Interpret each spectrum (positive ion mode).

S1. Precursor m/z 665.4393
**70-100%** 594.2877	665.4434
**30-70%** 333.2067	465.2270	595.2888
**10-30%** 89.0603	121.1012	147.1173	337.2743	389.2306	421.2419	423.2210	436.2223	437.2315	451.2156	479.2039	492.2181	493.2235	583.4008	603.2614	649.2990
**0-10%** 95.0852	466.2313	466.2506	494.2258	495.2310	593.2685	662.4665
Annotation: Low-mass fragments fit 147.1173 C11H15+, 121.1012 C9H13+, 95.0852 C7H11+, 89.0603 C4H9O2+. Retention 11.3 min.

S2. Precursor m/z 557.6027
**70-100%** 557.6038 [precursor]
**30-70%** 95.0856 [C7H11+]	97.1014 [C7H13+]	109.1015 [C8H13+]	111.1170 [C8H15+]	123.1176 [C9H15+]
**10-30%** 81.0699 [C6H9+]	83.0855 [C6H11+]	85.1012 [C6H13+]	99.1168 [C7H15+]	113.1322 [C8H17+]	125.1324 [C9H17+]	127.1489 [C9H19+]	137.1325 [C10H17+]	139.1491 [C10H19+]	151.1492 [C11H19+]	153.1641 [C11H21+]	165.1638 [C12H21+]	179.1806	193.1944 [C14H25+]	291.3085	305.3216 [C22H41+]	361.3834 [C26H49+]
**0-10%** 141.1625	155.1807	167.1794 [C12H23+]	207.2114 [C15H27+]	319.3360 [C23H43+]
Annotation: Tentative composition C40H77+. Confidence 0.90. Retention 11.4 min.

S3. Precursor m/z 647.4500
**70-100%** 647.4498 [precursor]
**10-30%** 335.1836 [C17H28NaO5+]	391.2088 [C20H32NaO6+]
**0-10%** 313.2736 [C19H37O3+]	336.1888	337.1895	392.2124	644.2907	644.4614	645.4905
Annotation: Tentative composition C36H64NaO8+. Confidence 0.60. Retention 11.4 min.

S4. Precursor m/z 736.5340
**70-100%** 736.5339 [precursor]
**0-10%** 104.1075 [C5H14NO+]	117.0927	184.0693	185.0432	264.2699 [C18H34N+]	265.2507 [C16H34NaO+]	266.2607	282.2796 [C18H36NO+]	300.2904 [C18H38NO2+]	314.2683 [C18H36NO3+]	322.2681	482.3123 [C26H44NO7+]	554.5084 [C38H66O2+•]	555.5139	572.5255 [C34H70NO5+]	573.5342	574.5384	734.5811
Annotation: Tentative composition C40H75NNaO9+. Confidence 0.51. Retention 11.5 min.

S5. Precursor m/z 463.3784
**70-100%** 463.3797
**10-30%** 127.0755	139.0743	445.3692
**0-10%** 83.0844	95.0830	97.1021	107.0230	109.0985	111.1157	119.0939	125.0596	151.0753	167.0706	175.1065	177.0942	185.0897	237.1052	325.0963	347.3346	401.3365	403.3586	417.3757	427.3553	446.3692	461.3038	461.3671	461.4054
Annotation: Tentative composition C29H51O4+. Retention 11.5 min.

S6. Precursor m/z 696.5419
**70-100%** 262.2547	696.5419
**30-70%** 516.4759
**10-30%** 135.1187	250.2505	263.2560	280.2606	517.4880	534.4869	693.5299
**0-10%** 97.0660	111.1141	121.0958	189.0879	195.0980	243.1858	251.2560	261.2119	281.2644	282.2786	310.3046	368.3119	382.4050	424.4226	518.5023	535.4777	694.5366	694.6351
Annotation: Ion formula C40H74NO8+; adduct and structure open. Retention 11.6 min.

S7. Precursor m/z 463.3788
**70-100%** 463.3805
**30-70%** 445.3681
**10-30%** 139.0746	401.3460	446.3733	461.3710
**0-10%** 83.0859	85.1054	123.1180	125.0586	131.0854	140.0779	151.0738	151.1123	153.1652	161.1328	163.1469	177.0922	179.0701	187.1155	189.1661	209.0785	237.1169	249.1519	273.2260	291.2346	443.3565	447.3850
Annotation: Tentative composition C29H51O4+. Retention 11.6 min.

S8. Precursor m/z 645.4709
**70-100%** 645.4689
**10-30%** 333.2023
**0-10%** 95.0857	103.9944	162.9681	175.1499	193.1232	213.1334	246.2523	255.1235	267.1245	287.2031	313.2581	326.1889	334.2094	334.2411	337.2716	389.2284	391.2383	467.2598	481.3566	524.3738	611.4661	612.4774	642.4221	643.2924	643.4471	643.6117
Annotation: Tentative composition C37H66NaO7+. Retention 11.6 min.

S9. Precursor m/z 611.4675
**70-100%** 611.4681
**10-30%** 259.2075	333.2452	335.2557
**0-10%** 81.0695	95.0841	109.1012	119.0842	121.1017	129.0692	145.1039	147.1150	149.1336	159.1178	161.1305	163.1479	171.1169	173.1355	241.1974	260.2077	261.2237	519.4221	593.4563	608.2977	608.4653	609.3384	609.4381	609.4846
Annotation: Ion formula C39H63O5+; adduct and structure open. This scan alone may not settle the call. Retention 11.6 min.

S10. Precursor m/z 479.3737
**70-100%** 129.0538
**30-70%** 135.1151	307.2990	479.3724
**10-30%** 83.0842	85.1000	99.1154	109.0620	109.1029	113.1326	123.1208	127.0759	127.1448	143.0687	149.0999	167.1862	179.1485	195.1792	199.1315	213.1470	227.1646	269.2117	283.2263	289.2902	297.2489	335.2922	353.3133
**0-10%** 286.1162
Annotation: Tentative composition C29H51O5+. This scan alone may not settle the call. Retention 11.6 min.

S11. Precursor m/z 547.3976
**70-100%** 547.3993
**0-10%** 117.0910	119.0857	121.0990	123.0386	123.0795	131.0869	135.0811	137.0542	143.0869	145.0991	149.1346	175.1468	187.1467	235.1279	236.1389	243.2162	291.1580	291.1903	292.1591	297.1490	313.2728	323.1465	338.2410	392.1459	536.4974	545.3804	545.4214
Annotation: Low-mass fragments fit 135.0811 C9H11O+, 119.0857 C9H11+, 117.0910 C6H13O2+. Retention 11.6 min.

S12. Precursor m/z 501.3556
**70-100%** 501.3550 [precursor]
**10-30%** 375.2879 [C22H40NaO3+]
**0-10%** 83.0842	109.0777	127.0775	148.0494	165.0967	181.0848	189.1504	229.1383	234.8761	255.0721	333.0808	369.1860	376.2906	428.3252	451.0450	462.3602	481.4253	499.2123	499.2567	499.4225
Annotation: Ion C29H50NaO5+, likely [M+Na]+ of C29H50O5; structure open. This ion alone may not settle the call. Confidence 0.72. Retention 11.7 min.

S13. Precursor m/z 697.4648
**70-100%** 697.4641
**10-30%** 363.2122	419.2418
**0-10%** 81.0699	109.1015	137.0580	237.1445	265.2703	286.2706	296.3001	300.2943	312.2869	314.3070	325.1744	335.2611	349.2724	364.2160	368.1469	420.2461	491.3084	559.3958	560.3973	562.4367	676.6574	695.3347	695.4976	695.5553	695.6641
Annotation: Low-mass fragments fit 109.1015 C8H13+, 81.0699 C6H9+. Retention 11.7 min.

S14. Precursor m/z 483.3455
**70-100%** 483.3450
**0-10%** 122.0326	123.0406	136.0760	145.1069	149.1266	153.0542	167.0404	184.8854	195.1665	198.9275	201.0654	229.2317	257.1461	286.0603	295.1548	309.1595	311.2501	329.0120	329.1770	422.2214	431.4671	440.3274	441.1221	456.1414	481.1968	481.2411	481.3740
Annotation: Tentative composition C29H48NaO4+. This ion alone may not settle the call. Retention 11.8 min.

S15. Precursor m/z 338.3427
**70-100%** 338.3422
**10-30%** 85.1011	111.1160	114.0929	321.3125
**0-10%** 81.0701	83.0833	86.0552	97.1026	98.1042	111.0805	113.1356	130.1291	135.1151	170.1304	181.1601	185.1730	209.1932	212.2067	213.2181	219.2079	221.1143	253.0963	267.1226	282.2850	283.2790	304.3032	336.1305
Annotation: Tentative composition C22H44NO+. This scan alone may not settle the call. Retention 11.8 min.

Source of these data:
Source: Citrus sinensis
MS platform: maXis 4G
Study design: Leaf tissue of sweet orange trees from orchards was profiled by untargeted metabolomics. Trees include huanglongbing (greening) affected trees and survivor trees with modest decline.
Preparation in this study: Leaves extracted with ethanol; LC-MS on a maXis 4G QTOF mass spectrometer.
This injection: method: maXis 4G LC-MS; material: leaf; extract: ethanol
Title: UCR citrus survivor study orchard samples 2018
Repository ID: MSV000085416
